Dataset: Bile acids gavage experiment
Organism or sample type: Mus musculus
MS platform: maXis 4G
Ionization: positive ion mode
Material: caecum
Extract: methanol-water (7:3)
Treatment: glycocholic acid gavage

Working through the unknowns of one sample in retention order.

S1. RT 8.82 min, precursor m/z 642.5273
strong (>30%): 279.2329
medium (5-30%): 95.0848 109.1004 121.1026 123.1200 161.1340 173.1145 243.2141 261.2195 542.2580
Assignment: C37H72NO7+; most likely C37H68O7 as [M+NH4]+. No structure assigned. (p = 0.76).
Chance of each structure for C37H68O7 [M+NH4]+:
- 0.06 Rollinecin a, CCCCCCCCCCCCC(O)C1CCC(C(O)CCC(O)CCCCCCCCCC(O)CC2=CC(C)OC2=O)O1
- 0.06 Squamoxinone, CCCCCCCCCCCCC(O)C1CCC(C(O)CCCCCC(O)CCCCCCC2CC(CC(C)=O)C(=O)O2)O1
- 0.06 Annomontacin, CCCCCCCCCCCCC(O)C1CCC(C(O)CCCCCCC(O)CCCCCC(O)CC2=CC(C)OC2=O)O1
- 0.04 goniotetracin, CCCCCCCCCCCCCCCCC(O)C1CCC(C(O)CCC(O)CCCCCC(O)CC2=CC(C)OC2=O)O1
- 0.04 xylomaticin, CCCCCCCCCCCCCCC(O)C1CCC(C(O)CCCCC(O)CCCCCC(O)CC2=CC(C)OC2=O)O1
- 0.74 not listed
Fragment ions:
- 95.0848: C7H11+
- 109.1004: C8H13+
- 279.2329: C18H31O2+

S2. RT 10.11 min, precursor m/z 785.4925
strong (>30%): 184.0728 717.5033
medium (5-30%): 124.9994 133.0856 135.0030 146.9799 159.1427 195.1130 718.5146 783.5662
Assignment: No confident formula. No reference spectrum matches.

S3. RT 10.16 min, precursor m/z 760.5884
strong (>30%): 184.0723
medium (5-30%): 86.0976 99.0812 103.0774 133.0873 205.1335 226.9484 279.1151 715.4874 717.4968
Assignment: Fragments with one fitting formula: 99.0812 C6H11O+, 86.0976 C5H12N+. No confident formula. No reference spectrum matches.

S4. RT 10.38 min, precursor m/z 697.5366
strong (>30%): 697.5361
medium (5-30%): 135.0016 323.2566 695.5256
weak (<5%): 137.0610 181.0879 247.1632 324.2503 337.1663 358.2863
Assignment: Fragments with one fitting formula: 137.0610 C8H9O2+. No confident formula. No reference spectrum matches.

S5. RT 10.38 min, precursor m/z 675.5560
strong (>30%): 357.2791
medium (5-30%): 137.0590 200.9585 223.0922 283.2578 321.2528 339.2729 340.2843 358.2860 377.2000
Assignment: Best ion formula, uncertain: C42H75O6+. This spectrum alone may not be enough to confirm it. (p = 0.58).
Fragment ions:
- 137.0590: C8H9O2+
- 357.2791: C24H37O2+
- 358.2860: C24H38O2+•

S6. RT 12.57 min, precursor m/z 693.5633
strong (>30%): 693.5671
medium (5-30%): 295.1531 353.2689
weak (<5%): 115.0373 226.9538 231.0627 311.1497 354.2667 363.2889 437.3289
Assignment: No confident formula. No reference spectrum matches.
